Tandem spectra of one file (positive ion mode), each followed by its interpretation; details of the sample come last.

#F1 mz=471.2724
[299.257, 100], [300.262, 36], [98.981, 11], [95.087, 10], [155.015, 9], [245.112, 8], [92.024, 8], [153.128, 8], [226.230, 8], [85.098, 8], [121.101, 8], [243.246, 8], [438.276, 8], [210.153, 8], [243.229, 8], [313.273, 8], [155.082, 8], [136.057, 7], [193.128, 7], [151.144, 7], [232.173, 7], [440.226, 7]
Likely the lipid LPG 15:0 (C21H43O9P, [M+H]+). Elutes at 387 s.
Annotated peaks: 313.273 C19H37O3+; 299.257 C18H35O3+; 153.128 C10H17O+; 121.101 C9H13+

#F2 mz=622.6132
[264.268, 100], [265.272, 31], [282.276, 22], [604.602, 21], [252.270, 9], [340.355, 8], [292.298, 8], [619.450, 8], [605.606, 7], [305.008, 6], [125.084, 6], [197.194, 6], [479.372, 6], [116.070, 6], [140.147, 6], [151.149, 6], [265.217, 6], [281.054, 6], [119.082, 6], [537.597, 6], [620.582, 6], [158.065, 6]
Likely the lipid Cer 40:1;O2 (C40H79NO3, [M+H]+). Elutes at 699 s.
Annotated peaks: 604.602 C40H78NO2+ (H2O lost); 537.597 C37H77O+ (C3H3NO2 lost); 265.217 C17H29O2+; 264.268 C18H34N+; 252.270 C17H34N+; 116.070 C5H10NO2+

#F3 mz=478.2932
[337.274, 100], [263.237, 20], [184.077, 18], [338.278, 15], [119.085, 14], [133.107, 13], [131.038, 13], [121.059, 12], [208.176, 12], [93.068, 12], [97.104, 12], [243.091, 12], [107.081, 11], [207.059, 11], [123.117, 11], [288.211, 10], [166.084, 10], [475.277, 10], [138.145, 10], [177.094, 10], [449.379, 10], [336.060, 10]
Ion formula C23H45NO7P+; adduct and structure open. Elutes at 382 s.

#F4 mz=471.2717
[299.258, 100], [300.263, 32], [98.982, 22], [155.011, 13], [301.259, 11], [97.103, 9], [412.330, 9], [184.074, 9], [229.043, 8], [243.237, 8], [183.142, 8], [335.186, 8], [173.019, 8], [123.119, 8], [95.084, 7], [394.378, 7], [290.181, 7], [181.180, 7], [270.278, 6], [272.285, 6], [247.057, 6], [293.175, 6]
Likely the lipid LPG 15:0 (C21H43O9P, [M+H]+). Elutes at 393 s.
Annotated peaks: 335.186 C19H27O5+; 299.258 C18H35O3+; 247.057 C6H16O8P+; 155.011 C3H8O5P+

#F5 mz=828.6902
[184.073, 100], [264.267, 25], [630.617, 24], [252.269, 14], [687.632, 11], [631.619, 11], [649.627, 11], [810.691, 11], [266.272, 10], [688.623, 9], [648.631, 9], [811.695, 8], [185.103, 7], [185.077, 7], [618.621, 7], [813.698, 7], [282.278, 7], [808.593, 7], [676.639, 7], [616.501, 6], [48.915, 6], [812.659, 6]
No formula scored well. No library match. Elutes at 735 s.

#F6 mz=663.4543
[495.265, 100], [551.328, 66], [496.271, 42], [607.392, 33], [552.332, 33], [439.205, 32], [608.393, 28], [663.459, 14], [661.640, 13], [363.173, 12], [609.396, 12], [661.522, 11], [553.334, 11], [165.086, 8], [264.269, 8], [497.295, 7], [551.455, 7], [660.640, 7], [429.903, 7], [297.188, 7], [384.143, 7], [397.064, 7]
[M+H]+ of C42H63O4P, probably Tris(2,4-di-tert-butylphenyl)phosphate, CC(C)(C)c1ccc(OP(=O)(Oc2ccc(C(C)(C)C)cc2C(C)(C)C)Oc2ccc(C(C)(C)C)cc2C(C)(C)C)c(C(C)(C)C)c1. Elutes at 696 s.
Ranked candidates for C42H63O4P [M+H]+: Tris(2,4-di-tert-butylphenyl)phosphate, CC(C)(C)c1ccc(OP(=O)(Oc2ccc(C(C)(C)C)cc2C(C)(C)C)Oc2ccc(C(C)(C)C)cc2C(C)(C)C)c(C(C)(C)C)c1, p=0.79; something else, p=0.21
Annotated peaks: 663.459 precursor; 607.392 C38H56O4P+ (C4H8 lost); 551.328 C34H48O4P+; 495.265 C30H40O4P+; 439.205 C26H32O4P+; 363.173 C20H28O4P+

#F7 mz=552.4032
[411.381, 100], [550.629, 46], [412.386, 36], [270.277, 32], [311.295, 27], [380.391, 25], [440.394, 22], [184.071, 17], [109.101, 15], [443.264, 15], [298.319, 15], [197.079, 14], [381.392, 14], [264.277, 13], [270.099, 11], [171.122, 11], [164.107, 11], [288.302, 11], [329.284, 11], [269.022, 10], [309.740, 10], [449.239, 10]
Ion formula C28H59NO7P+; adduct and structure open. Elutes at 563 s.

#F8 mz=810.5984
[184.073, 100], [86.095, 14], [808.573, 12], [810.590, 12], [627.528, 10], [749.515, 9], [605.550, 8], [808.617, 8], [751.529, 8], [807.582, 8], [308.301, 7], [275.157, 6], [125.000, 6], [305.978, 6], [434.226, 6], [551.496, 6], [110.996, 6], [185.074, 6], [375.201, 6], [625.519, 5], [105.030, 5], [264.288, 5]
Likely the lipid PC 38:4 (C46H84NO8P, [M+H]+). Elutes at 744 s.
Annotated peaks: 751.529 C43H76O8P+ (C3H9N lost); 605.550 C39H73O4+; 125.000 C2H6O4P+

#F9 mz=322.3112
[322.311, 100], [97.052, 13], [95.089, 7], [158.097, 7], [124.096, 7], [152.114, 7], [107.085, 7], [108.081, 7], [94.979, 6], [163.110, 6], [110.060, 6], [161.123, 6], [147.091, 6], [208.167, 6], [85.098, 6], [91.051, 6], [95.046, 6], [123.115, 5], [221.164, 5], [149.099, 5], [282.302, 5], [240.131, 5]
Low-mass fragments fit 108.081 C7H10N+, 107.085 C8H11+. No formula scored well. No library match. Elutes at 681 s.

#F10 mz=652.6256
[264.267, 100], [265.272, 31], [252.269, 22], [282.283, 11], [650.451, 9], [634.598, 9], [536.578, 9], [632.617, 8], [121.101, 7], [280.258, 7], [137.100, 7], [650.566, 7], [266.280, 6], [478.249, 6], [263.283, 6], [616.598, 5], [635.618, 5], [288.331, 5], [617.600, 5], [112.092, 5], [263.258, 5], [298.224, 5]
Ion formula probably C41H82NO4+. Elutes at 674 s.

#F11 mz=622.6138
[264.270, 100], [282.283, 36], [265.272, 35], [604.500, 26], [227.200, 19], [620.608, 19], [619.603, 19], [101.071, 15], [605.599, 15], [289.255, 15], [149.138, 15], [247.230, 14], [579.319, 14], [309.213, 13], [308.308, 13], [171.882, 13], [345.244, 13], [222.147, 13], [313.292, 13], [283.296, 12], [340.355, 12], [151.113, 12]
Tentatively the lipid Cer 40:1;O2 (C40H79NO3, [M+H]+). Some main peaks are unassigned, so the spectrum may be mixed. Elutes at 683 s.

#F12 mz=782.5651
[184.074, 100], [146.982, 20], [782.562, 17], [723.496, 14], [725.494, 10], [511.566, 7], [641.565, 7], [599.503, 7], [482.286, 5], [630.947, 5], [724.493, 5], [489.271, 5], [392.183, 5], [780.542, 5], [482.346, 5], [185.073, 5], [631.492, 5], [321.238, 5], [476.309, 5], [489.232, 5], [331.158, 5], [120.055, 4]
Ion formula probably C42H82NNaO8P+. Elutes at 477 s.
Annotated peaks: 782.562 precursor; 724.493 C38H72NNaO8P+ (C4H10 lost); 723.496 C39H73NaO8P+ (C3H9N lost); 641.565 C39H78O4P+; 146.982 C2H5NaO4P+

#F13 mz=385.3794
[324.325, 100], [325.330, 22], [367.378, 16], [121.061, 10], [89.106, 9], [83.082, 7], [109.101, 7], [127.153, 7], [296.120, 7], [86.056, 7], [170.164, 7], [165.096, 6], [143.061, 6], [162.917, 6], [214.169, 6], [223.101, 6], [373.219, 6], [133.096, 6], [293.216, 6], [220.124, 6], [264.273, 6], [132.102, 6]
Low-mass fragments fit 132.102 C6H14NO2+, 109.101 C8H13+. No formula scored well. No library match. Elutes at 474 s.

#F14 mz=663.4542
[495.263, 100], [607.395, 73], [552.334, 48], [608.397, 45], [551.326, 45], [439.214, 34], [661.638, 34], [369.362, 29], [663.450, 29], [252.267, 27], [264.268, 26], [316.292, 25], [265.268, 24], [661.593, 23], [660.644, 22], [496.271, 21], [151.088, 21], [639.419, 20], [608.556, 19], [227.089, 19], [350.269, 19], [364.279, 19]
Ion formula C42H64O4P+; adduct and structure open. This scan alone may not settle the call. Elutes at 733 s.

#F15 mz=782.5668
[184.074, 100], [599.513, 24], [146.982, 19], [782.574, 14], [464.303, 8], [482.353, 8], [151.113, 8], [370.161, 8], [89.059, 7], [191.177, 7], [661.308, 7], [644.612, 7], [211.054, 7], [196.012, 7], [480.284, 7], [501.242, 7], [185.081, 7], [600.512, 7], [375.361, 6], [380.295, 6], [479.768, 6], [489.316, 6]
Ion formula probably C42H82NNaO8P+. Elutes at 460 s.
Annotated peaks: 782.574 precursor; 599.513 C34H73NaO4P+; 480.284 C24H44NNaO5P+; 380.295 C26H38NO+; 185.081 C9H13O4+; 151.113 C10H15O+; 146.982 C2H5NaO4P+

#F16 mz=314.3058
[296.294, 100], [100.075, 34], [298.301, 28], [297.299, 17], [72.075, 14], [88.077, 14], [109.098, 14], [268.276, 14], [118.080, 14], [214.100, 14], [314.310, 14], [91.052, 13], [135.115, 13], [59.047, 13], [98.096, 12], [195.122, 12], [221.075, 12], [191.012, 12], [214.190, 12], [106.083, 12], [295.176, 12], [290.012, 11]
Ion formula C19H40NO2+; adduct and structure open. Some main peaks are unassigned, so the spectrum may be mixed. Elutes at 413 s.

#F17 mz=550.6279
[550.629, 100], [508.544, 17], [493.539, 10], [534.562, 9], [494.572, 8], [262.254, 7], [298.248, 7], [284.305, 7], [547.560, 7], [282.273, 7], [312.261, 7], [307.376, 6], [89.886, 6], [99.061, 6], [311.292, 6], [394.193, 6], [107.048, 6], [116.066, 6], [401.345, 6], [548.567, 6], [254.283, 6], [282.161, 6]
Ion formula probably C38H80N+. Elutes at 713 s.

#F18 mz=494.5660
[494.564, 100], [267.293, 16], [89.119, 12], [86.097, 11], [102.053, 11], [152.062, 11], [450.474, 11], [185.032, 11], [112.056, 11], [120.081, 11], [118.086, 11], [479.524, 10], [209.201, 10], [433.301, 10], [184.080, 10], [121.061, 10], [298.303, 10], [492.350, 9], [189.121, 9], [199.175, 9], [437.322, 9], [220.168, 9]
Ion formula probably C34H72N+. Elutes at 481 s.

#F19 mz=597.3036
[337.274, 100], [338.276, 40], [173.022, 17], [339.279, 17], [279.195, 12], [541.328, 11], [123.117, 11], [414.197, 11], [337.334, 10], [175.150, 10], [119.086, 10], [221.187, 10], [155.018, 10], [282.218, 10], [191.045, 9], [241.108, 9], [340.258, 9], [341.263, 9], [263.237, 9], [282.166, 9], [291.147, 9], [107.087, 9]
Low-mass fragments fit 123.117 C9H15+, 119.086 C9H11+. No formula scored well. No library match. Elutes at 381 s.

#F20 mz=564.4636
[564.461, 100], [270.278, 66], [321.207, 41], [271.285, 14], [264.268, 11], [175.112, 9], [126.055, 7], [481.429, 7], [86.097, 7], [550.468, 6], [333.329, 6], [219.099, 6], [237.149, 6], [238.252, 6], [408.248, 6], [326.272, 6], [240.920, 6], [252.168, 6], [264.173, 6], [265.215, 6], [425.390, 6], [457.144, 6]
Formula candidates: C34H62NO5+ 0.54. Assuming C34H62NO5+: peaks explained: 321.207 C19H29O4+, 270.278 C17H36NO+, 264.268 C18H34N+, 238.252 C16H32N+, 237.149 C14H21O3+, 175.112 C12H15O+. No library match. Elutes at 490 s.

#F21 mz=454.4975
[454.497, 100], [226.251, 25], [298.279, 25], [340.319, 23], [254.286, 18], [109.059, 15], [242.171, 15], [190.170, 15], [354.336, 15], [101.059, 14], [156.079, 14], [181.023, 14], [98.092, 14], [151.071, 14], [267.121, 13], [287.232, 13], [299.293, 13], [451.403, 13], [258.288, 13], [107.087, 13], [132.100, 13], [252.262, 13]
Ion formula probably C30H64NO+. This scan alone may not settle the call. Some main peaks are unassigned, so the spectrum may be mixed. Elutes at 580 s.

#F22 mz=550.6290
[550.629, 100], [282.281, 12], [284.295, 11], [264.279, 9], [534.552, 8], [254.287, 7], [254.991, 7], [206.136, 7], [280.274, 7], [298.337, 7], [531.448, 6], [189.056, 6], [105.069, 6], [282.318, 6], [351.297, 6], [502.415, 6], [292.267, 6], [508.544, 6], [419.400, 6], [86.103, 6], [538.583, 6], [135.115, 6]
Ion formula probably C38H80N+. Elutes at 711 s.

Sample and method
Organism listed for the study: Homo sapiens
Acquired on: maXis
Sample metadata: food sample: FF13; material: fermented food
Title: CF Sputum vs. Food
